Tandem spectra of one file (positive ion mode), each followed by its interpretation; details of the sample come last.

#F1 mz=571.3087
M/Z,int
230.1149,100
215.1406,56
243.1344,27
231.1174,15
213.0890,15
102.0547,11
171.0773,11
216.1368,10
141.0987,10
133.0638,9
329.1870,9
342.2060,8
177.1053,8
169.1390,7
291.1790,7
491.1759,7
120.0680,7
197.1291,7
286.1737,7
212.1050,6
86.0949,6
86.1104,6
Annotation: Small ions: 102.0547 C4H8NO2+. Formula: undetermined. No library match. RT = 3.0 min

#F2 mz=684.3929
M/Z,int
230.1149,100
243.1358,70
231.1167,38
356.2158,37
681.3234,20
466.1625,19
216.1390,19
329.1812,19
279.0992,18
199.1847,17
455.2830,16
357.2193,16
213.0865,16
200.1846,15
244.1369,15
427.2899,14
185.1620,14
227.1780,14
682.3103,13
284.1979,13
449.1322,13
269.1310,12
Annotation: Likely formula C31H53N7O10 ([M+H]+, ion C31H54N7O10+). Class: Carboxylic acids and derivatives. This scan alone may not settle the call. Estimated probability 0.87. RT = 3.5 min.
Annotated peaks: m/z 284.1979 C14H26N3O3+; m/z 269.1310 C21H17+; m/z 227.1780 C17H23+; m/z 216.1390 C14H18NO+; m/z 213.0865 C9H13N2O4+

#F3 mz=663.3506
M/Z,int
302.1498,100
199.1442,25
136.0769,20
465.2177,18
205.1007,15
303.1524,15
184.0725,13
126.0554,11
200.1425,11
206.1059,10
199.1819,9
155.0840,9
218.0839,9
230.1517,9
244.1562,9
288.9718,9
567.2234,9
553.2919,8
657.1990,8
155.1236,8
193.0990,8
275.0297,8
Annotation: Small ions: 136.0769 C8H10NO+. Formula: undetermined. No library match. RT = 4.1 min

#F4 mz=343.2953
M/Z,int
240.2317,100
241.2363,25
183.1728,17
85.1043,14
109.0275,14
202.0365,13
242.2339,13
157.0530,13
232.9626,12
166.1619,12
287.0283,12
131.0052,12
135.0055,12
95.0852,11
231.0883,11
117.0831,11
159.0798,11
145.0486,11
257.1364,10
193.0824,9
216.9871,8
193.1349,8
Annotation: Ion formula C19H39N2O3+; adduct and structure open. RT = 5.5 min

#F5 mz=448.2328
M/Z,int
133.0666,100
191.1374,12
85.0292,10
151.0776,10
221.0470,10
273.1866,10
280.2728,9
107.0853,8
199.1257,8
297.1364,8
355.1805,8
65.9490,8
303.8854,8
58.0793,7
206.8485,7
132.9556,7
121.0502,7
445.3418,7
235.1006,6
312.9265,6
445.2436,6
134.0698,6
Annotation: Best ion formula, uncertain: C24H34NO7+. Another ion of the same compound would help confirm this. Much of the strong signal is not assigned to this ion. RT = 5.8 min

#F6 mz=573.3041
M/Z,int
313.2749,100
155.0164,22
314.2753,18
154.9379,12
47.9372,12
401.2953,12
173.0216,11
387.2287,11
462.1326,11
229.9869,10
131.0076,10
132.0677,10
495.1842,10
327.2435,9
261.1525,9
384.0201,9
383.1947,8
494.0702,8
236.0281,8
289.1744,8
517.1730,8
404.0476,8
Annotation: Probably LPI 16:0, C25H49O12P, as [M+H]+. Estimated probability 0.71. RT = 6.5 min.
Annotated peaks: m/z 313.2749 C19H37O3+; m/z 173.0216 C3H10O6P+; m/z 154.9379 CO7P+

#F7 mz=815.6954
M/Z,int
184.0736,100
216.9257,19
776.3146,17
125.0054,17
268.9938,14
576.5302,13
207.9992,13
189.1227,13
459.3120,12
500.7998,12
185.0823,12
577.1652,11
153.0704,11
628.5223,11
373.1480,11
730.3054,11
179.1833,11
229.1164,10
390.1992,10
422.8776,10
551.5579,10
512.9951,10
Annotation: Best ion formula, uncertain: C47H96N2O6P+. This scan alone may not settle the call. RT = 6.6 min

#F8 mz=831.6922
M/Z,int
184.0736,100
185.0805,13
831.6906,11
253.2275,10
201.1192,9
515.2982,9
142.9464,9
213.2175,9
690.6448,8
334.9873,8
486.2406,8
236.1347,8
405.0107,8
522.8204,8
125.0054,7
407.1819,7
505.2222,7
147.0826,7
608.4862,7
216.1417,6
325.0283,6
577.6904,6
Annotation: Tentatively the lipid SM 42:1;O3 (C47H95N2O7P, [M+H]+). Estimated probability 0.55. RT = 7.0 min.
Annotated peaks: m/z 831.6906 C47H96N2O7P+ precursor; m/z 253.2275 C15H29N2O+; m/z 185.0805 C9H13O4+; m/z 184.0736 C5H15NO4P+

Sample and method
Study organism: Homo sapiens
MS platform: maXis
Preparation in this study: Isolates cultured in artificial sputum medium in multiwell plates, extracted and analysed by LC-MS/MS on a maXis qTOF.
Medium: artificial sputum medium
Material: culture
Study: CF Strains ASM Media
MassIVE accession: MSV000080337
